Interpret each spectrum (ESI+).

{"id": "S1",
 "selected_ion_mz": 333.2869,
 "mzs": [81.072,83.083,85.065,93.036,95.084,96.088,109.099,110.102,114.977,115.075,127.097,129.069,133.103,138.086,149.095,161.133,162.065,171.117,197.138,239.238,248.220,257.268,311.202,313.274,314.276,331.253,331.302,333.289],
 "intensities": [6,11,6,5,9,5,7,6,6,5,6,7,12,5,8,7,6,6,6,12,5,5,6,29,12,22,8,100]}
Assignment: By mass alone: 129.069 C10H9+, 127.097 C5H11N4+, 115.075 C6H11O2+, 85.065 C5H9O+. No confident formula. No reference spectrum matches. Elutes at 590 s.

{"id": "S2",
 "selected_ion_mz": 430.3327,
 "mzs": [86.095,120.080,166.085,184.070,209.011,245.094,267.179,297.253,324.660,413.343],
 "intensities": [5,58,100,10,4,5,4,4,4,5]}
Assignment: Ion formula probably C27H44NO3+. A better scan would help confirm this. Estimated probability 0.78. Elutes at 639 s.
Peak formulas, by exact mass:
  166.085 C9H12NO2+
  120.080 C8H10N+
  86.095 C5H12N+

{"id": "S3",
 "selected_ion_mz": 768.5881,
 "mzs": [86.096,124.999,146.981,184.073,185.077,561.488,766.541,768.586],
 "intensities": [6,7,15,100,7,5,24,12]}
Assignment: Probably PC O-36:4, C44H82NO7P, as [M+H]+. Estimated probability 0.89. Elutes at 640 s.
Peak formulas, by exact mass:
  768.586 precursor
  124.999 C2H6O4P+
  86.096 C5H12N+

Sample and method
Species: Homo sapiens
MS platform: maXis 4G
Preparation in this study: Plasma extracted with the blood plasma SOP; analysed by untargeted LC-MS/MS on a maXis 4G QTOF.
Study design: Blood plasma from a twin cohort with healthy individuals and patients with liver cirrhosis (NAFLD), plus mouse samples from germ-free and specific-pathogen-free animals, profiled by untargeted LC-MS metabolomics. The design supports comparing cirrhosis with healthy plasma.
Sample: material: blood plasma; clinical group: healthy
Project: Nobel twin study blood plasma
Tags: blood, serum, twins, NAFLD, Cirrhosis
